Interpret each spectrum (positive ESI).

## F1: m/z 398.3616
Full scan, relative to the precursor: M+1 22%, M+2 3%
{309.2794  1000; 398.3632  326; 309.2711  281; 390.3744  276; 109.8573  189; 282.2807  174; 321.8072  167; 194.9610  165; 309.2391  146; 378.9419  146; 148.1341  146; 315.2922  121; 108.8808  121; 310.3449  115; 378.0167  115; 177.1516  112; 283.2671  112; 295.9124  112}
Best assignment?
Tentative composition C24H48NO3+. This scan alone may not settle the call. Eluted at 8.4 min. Energy setting: 15.

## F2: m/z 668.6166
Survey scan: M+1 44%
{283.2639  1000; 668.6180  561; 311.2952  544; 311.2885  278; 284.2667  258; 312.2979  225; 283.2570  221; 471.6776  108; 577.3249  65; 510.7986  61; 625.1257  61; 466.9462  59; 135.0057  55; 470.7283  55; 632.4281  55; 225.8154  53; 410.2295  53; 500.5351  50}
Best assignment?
Tentative composition C41H82NO5+. Confidence 0.60. Eluted at 9.8 min. Energy setting: 15.
Peak assignments: m/z 283.2639 C18H35O2+ | m/z 311.2952 C20H39O2+ | m/z 668.6180 C41H82NO5+ (precursor)

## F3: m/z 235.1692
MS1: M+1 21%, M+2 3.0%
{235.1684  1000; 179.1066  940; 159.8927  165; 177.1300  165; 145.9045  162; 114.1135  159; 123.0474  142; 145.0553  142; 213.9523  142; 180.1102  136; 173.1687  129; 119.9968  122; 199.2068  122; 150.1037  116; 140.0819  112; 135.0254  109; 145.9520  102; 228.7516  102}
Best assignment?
Tentative composition C15H23O2+. Eluted at 8.4 min. Energy setting: 15.

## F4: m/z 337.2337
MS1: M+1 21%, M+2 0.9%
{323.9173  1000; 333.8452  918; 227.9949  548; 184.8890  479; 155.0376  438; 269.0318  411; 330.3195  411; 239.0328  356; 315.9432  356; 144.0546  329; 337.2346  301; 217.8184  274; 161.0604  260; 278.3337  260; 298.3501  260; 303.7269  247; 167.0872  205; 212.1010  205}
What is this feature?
Tentative composition C18H34NaO4+. Another ion of the same compound would help confirm this. Much of the strong signal is not assigned to this ion. Eluted at 9.6 min. Energy setting: 15.

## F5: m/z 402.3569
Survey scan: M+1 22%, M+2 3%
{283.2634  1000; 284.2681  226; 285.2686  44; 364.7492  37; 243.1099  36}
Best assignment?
Tentative composition C23H48NO4+. Confidence 0.60. Eluted at 8.2 min. Energy setting: 15.
Peak assignments: m/z 283.2634 C18H35O2+

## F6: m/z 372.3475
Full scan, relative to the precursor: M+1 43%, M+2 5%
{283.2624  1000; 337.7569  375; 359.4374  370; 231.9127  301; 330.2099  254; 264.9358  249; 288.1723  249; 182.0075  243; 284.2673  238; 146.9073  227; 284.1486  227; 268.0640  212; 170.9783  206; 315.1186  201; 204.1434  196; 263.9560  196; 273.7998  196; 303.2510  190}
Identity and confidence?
Tentative composition C22H46NO3+. Much of the strong signal is not assigned to this ion. Eluted at 8.3 min. Energy setting: 15.

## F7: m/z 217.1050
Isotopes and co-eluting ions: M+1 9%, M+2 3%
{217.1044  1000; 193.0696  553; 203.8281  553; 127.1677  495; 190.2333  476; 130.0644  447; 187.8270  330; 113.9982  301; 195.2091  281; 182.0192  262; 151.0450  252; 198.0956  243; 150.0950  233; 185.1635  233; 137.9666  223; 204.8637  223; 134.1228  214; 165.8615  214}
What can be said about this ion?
No annotation. Eluted at 9.5 min. Energy setting: 15.

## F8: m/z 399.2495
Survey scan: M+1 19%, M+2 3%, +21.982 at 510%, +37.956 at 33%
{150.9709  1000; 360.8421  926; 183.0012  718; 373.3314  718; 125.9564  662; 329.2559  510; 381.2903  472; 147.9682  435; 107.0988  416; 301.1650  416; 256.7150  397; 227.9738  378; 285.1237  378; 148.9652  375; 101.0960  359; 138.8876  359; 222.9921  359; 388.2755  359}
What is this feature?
Composition C18H40O7P+; not identified further. Another ion of the same compound would help confirm this. Much of the strong signal is not assigned to this ion. Eluted at 8.7 min. Energy setting: 15.

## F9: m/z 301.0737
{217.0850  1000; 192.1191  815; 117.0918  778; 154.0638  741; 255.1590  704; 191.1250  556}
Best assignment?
Composition C18H15NaOP+; not identified further. Another ion of the same compound would help confirm this. Much of the strong signal is not assigned to this ion. The spectrum may be mixed. Eluted at 9.9 min. Energy setting: 15.

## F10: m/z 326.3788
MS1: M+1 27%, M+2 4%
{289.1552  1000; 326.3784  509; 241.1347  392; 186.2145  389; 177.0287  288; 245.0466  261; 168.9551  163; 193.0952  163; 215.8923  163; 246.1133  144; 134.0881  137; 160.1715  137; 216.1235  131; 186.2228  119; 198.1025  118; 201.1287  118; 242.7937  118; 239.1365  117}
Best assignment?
Tentative composition C22H48N+. This scan alone may not settle the call. Much of the strong signal is not assigned to this ion. Eluted at 8.4 min. Energy setting: 15.

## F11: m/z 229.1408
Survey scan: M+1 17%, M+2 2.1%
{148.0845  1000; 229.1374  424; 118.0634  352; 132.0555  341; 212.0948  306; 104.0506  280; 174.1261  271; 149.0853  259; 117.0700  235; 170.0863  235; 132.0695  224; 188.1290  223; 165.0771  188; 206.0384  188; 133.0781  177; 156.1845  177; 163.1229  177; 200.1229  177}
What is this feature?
No annotation. Eluted at 9.4 min. Energy setting: 15.

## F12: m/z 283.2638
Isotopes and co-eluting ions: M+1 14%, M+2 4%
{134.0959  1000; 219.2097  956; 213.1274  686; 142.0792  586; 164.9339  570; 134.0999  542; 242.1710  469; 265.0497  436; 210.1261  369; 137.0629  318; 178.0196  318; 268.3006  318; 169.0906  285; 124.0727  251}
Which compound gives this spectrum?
Tentative composition C18H35O2+. Possibly formed in the source. Much of the strong signal is not assigned to this ion. Eluted at 8.3 min. Energy setting: 15.

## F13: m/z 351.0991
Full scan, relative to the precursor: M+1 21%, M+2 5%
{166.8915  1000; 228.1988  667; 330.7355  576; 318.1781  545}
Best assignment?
Tentative composition C19H20KO4+. Much of the strong signal is not assigned to this ion. Eluted at 8.8 min. Energy setting: 15.

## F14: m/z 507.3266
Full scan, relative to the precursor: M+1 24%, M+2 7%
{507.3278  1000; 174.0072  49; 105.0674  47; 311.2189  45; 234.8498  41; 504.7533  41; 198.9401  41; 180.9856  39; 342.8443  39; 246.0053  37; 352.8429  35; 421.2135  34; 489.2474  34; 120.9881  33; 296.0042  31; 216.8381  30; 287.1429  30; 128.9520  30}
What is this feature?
Tentative composition C29H47O7+. This scan alone may not settle the call. Eluted at 9.1 min. Energy setting: 15.

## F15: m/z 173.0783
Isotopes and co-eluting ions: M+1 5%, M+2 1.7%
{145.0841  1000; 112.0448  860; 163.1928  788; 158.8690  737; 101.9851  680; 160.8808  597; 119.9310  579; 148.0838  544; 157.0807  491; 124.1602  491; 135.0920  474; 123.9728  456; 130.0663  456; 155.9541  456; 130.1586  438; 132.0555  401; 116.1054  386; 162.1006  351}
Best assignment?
Precursor loses CO to 145.0841. Eluted at 9.4 min. Energy setting: 15.

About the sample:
Acquired on: Waters SYNAPT G2-S
